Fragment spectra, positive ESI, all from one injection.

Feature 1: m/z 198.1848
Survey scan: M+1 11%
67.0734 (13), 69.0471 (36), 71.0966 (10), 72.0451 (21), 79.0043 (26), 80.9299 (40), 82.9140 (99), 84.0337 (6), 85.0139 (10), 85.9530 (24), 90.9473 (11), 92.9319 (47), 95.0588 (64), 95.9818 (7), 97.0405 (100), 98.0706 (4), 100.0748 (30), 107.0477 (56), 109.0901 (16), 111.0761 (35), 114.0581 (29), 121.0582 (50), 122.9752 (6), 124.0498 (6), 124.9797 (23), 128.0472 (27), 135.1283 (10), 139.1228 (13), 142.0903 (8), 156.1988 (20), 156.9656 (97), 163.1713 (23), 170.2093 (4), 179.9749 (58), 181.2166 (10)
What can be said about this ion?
Tentative composition C12H24NO+. Some main peaks are unassigned, so the spectrum may be mixed. Elutes at 8.0 min. Energy setting: 35.

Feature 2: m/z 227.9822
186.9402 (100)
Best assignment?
Reads as inorganic or metal-containing ion. A better scan would help confirm this. Confidence 0.78. Elutes at 8.0 min. Energy setting: 35.

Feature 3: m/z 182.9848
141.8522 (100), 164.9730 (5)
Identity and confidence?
Reads as inorganic or metal-containing ion. Confidence 0.65. The spectrum may be mixed. Elutes at 8.2 min. Energy setting: 35.

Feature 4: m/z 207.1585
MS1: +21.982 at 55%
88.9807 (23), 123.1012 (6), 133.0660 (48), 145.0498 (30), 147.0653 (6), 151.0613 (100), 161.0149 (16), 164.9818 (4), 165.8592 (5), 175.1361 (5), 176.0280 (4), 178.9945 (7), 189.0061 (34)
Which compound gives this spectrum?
Unassigned. Elutes at 8.4 min. Energy setting: 35.

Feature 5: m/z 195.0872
138.0297 (100, C5H4N3O2+), 151.1051 (6), 163.0335 (6), 176.8930 (19)
Identity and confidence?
Tentative composition C8H11N4O2+. Confidence 0.71. Elutes at 8.5 min. Energy setting: 35.

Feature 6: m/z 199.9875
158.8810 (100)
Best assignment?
Reads as inorganic or metal-containing ion. Confidence 0.65. Elutes at 8.5 min. Energy setting: 35.

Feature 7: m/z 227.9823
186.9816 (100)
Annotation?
Reads as inorganic or metal-containing ion. Confidence 0.65. The spectrum may be mixed. Elutes at 8.6 min. Energy setting: 35.

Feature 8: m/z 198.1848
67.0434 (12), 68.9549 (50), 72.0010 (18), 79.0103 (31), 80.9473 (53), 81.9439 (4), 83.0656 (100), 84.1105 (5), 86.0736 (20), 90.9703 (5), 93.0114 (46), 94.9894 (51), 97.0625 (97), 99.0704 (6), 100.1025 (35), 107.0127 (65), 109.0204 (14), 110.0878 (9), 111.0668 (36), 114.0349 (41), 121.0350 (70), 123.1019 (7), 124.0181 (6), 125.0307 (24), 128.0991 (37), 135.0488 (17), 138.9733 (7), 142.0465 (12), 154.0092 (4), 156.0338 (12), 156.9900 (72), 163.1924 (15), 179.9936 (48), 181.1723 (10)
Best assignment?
Tentative composition C12H24NO+. A better scan would help confirm this. Some main peaks are unassigned, so the spectrum may be mixed. Elutes at 8.6 min. Energy setting: 35.

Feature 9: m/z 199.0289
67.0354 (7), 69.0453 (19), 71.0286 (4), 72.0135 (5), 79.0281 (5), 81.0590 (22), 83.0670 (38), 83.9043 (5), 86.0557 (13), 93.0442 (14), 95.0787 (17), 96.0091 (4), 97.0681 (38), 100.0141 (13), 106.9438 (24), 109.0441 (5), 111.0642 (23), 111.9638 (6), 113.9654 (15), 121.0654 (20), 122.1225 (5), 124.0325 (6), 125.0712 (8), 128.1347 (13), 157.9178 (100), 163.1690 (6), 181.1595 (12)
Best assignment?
Fragments with one fitting formula: 121.0654 C8H9O+, 93.0442 C5H5N2+, 69.0453 C3H5N2+. The spectrum may be mixed. Elutes at 8.6 min. Energy setting: 35.

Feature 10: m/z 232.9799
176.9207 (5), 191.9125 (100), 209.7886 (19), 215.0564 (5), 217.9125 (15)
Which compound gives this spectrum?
Reads as inorganic or metal-containing ion. A better scan would help confirm this. Confidence 0.78. Elutes at 8.6 min. Energy setting: 35.

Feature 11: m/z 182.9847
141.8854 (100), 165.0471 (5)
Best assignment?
Reads as inorganic or metal-containing ion. Confidence 0.65. Elutes at 8.8 min. Energy setting: 35.

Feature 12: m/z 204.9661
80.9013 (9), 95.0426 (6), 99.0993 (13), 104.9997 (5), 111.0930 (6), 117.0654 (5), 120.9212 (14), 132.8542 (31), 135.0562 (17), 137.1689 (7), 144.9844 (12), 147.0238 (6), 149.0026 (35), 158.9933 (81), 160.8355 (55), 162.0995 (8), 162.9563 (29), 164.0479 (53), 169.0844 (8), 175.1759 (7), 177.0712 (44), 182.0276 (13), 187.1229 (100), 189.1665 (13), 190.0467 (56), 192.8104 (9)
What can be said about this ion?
Precursor loses C2H2O to 162.9563. Elutes at 9.0 min. Energy setting: 35.

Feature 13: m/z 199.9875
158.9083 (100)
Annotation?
Reads as inorganic or metal-containing ion. Confidence 0.65. Elutes at 9.1 min. Energy setting: 35.

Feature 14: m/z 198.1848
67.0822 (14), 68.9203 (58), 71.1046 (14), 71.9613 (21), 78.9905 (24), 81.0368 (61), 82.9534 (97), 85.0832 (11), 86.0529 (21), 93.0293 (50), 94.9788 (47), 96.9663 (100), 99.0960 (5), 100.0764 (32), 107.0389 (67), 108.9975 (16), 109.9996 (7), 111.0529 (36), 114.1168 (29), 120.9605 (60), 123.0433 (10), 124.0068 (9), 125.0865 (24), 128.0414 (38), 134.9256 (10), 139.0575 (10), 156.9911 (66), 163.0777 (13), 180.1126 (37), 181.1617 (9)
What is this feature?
Tentative composition C12H24NO+. A better scan would help confirm this. Some main peaks are unassigned, so the spectrum may be mixed. The spectrum may be mixed. Elutes at 9.1 min. Energy setting: 35.

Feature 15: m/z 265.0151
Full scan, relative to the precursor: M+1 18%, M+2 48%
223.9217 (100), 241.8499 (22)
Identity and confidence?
Reads as inorganic or metal-containing ion. A better scan would help confirm this. Confidence 0.78. Elutes at 9.2 min. Energy setting: 35.

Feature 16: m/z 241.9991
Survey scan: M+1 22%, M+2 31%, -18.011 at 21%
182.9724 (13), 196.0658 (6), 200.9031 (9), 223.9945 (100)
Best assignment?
Reads as inorganic or metal-containing ion. A better scan would help confirm this. Confidence 0.78. Elutes at 9.3 min. Energy setting: 35.

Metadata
Listed for the study as a whole: Petroselinum crispum, blank sample
Mass spectrometer: LTQ-FT (Thermo Fisher Scientific)
Sample metadata: organism: Petroselinum crispum; treatment: cultivation shelf grown; tissue: root; cultivar: Paramount
Dataset: LC-MS analysis of parsley
Repository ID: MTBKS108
